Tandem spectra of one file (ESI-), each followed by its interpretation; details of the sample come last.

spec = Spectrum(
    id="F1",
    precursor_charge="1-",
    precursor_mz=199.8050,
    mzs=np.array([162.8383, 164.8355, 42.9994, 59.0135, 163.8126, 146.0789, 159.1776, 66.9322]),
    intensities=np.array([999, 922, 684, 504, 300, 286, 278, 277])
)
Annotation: Reads as inorganic or metal-containing ion. Estimated probability 0.80. RT 6.0 min. Energy setting: 35.

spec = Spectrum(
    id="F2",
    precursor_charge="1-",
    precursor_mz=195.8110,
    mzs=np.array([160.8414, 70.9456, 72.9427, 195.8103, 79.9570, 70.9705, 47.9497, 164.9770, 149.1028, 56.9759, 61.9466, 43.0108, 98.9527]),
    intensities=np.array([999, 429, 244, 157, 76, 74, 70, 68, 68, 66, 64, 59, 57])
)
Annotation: Reads as inorganic or metal-containing ion. Estimated probability 0.80. RT 5.9 min. Energy setting: 35.

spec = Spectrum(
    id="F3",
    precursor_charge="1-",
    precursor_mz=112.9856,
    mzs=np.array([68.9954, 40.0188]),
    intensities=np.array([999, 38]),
    ann=["CF3- (loss of CO2)", ""]
)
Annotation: [M-H]- of C2HF3O2; a weak lead is Trifluoroacetic acid, O=C(O)C(F)(F)F or something close to it. Class: Carboxylic acids and derivatives. Estimated probability 0.52. RT 5.9 min. Energy setting: 35.
Ranked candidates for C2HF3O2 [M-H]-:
Trifluoroacetic acid, O=C(O)C(F)(F)F 0.49
not listed 0.51

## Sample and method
Sample origin: Homo sapiens
Mass spectrometer: Thermo Orbitrap Fusion Lumos Tribrid
Treatment: CD19 CAR T cell therapy
Time: day 28 after CAR T infusion
Clinical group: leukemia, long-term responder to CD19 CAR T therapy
Material: bone marrow serum
Method: HILIC negative
Sample metadata: sample source: Bone marrow serum
Title: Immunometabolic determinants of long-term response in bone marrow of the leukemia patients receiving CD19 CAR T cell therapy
